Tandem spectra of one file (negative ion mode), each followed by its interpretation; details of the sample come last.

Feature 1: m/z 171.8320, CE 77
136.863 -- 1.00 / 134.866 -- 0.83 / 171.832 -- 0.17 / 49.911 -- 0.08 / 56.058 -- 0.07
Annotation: Likely inorganic or metal-containing ion. This scan alone may not settle the call. tR 2.1 min.

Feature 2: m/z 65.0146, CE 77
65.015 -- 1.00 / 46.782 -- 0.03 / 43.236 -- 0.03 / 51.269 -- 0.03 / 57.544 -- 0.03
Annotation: The ion is C3HN2-. This scan alone may not settle the call. tR 2.1 min.

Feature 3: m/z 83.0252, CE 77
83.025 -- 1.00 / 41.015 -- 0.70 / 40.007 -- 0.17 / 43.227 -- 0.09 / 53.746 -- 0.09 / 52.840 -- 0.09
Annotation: C3H3N2O-; most likely C3H4N2O as [M-H]-. No structure assigned. tR 2.1 min.
Possible structures for C3H4N2O [M-H]- (probability): N-cyanoacetamide, CC(=O)NC#N 0.45 | other 0.55

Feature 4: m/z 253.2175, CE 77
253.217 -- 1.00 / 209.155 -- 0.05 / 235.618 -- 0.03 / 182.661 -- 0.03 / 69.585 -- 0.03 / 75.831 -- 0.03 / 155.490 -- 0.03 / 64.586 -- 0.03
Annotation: The ion is C16H29O2-. This scan alone may not settle the call. tR 2.2 min.

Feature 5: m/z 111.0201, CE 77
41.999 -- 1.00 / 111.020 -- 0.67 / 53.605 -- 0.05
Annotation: The ion is C4H3N2O2-. This scan alone may not settle the call. tR 2.2 min.
Fragment ions: m/z 111.020 precursor | m/z 41.999 CNO-

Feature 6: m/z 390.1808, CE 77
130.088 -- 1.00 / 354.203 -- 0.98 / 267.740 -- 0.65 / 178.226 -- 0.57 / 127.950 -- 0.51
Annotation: C17H29ClN3O5-; most likely C17H29N3O5 as [M+Cl]-. No structure assigned. This scan alone may not settle the call. tR 2.2 min.
Fragment ions: m/z 354.203 C17H28N3O5- | m/z 130.088 C6H12NO2-

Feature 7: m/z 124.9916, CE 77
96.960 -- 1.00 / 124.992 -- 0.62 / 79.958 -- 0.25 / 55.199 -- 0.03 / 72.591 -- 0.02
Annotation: [M-H]- of C2H6O4S, probably Ethyl sulfate, CCOS(=O)(=O)O. Likely class: Organic sulfuric acids and derivatives. tR 2.2 min.
Fragment ions: m/z 124.992 precursor | m/z 96.960 HO4S- hydrogen sulfate
Possible structures for C2H6O4S [M-H]- (probability): Ethyl sulfate, CCOS(=O)(=O)O 0.80 | other 0.20

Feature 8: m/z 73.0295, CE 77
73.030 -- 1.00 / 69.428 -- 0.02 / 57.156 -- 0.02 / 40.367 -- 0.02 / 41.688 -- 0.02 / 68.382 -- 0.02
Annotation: Best ion formula, uncertain: C3H5O2-. This scan alone may not settle the call. tR 2.2 min.

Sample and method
Source: Escherichia coli
MS platform: Thermo Orbitrap Exploris 240
Strain: clinical isolate
Dose: 4x MIC
Material: bacterial cell pellet
Time: 2 h
Data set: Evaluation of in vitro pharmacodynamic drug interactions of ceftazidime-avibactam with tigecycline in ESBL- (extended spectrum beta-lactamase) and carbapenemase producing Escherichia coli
